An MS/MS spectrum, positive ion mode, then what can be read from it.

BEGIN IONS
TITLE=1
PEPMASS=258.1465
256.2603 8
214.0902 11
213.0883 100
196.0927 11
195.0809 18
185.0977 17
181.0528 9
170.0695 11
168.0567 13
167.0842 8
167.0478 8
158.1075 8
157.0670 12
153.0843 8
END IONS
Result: Tentative composition C16H20NO2+. This scan alone may not settle the call. Much of the strong signal is not assigned to this ion. RT = 3.0 min

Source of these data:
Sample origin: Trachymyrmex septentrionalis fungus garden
Mass spectrometer: maXis
Study design: Fungus garden extracts from Trachymyrmex septentrionalis ant colonies were profiled by LC-MS/MS to test an ion identity networking workflow. The design is observational across colonies, with methanol blanks and a standard mix.
Preparation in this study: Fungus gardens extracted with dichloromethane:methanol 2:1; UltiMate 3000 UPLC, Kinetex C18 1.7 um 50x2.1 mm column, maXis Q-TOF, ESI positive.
Sample: material: fungus garden; method: reverse phase C18, ESI positive, maXis Q-TOF; latitude and longitude as deposited: 33.08 N, 81.77 W; extract: dichloromethane-methanol 2:1
Title: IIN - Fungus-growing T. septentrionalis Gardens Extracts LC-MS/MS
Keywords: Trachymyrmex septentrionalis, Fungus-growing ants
